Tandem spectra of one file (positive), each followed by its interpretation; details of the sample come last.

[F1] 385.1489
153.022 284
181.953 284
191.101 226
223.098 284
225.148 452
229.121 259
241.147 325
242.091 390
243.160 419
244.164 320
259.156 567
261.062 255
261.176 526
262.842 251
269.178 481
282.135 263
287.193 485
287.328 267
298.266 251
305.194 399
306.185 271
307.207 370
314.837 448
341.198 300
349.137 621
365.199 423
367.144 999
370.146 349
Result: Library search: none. Formula: undetermined. Neutral losses: SO3 to 305.194, C6H10O5 to 223.098. It comes off at 5.9 min.

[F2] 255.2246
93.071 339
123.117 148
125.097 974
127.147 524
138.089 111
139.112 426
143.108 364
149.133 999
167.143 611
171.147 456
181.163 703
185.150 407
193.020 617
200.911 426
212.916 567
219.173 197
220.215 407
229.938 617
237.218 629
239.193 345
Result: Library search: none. Formula: undetermined. It comes off at 6.0 min.

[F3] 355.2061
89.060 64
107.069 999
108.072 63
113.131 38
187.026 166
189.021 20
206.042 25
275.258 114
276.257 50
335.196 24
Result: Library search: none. Formula: undetermined. Fragments with one fitting formula: 107.069 C4H11O3+, 89.060 C4H9O2+. It comes off at 6.0 min.

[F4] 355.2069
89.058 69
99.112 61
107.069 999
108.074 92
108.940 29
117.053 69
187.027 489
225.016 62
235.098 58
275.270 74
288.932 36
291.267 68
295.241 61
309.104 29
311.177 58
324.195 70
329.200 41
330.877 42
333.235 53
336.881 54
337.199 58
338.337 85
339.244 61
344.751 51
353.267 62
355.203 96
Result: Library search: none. Formula: undetermined. Fragments with one fitting formula: 107.069 C4H11O3+, 89.058 C4H9O2+. It comes off at 6.0 min.

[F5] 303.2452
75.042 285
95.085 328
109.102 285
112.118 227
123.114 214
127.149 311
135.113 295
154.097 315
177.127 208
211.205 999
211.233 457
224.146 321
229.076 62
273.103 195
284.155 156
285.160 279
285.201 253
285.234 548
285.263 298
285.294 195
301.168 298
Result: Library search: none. Formula: undetermined. Neutral losses: H2O to 285.234. Fragments with one fitting formula: 127.149 C9H19+, 109.102 C8H13+, 75.042 C3H7O2+. It comes off at 6.5 min.

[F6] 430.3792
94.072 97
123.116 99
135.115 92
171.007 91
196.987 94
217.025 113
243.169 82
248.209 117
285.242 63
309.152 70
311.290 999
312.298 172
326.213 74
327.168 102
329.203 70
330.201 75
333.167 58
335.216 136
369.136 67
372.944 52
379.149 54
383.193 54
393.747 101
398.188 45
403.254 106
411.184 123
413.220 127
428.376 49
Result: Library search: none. Formula candidates: C27H48N3O+ (34% of fragment height). It comes off at 6.8 min.

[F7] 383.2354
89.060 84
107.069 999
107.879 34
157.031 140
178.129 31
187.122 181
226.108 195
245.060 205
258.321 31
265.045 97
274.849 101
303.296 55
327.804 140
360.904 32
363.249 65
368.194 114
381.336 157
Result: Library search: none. Formula: undetermined. Fragments with one fitting formula: 107.069 C4H11O3+, 89.060 C4H9O2+. It comes off at 6.9 min.

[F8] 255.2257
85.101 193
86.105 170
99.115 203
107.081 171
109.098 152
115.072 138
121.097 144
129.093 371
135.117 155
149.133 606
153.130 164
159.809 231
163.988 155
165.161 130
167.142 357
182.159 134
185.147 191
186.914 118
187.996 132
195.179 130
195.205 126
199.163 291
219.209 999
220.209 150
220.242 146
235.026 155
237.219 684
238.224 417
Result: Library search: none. Formula: undetermined. Neutral losses: C4H8 to 199.163, C2H4O2 to 195.205. It comes off at 7.1 min.

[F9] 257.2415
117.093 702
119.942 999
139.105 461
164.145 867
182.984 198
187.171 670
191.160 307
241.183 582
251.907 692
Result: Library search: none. Formula: undetermined. It comes off at 7.6 min.

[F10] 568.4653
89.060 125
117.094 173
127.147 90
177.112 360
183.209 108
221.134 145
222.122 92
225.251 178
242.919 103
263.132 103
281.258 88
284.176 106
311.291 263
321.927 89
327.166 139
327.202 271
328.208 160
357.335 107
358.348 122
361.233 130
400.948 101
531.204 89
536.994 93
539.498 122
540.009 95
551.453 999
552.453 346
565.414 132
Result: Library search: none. Formula: undetermined. Fragments with one fitting formula: 127.147 C9H19+, 89.060 C4H9O2+. It comes off at 7.9 min.

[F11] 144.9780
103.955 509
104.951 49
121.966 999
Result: Reads as inorganic or metal-containing ion. A better scan would help confirm this. (p = 0.77). It comes off at 8.3 min.

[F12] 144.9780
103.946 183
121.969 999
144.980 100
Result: Reads as inorganic or metal-containing ion. A better scan would help confirm this. (p = 0.77). It comes off at 8.5 min.

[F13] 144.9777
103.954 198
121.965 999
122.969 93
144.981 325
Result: Reads as inorganic or metal-containing ion. A better scan would help confirm this. (p = 0.74). It comes off at 8.6 min.

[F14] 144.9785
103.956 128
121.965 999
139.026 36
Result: Reads as inorganic or metal-containing ion. A better scan would help confirm this. (p = 0.75). It comes off at 8.6 min.

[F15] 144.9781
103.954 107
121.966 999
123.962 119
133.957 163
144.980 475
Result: Reads as inorganic or metal-containing ion. A better scan would help confirm this. (p = 0.78). It comes off at 9.1 min.

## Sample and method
Source: Homo sapiens
Instrument: maXis
Method: C18 reverse phase, ESI positive, maXis
Clinical group: healthy
Extract: ethanol-water 1:1
Material: facial skin swab
Project: Shiseido skin samples
Accession: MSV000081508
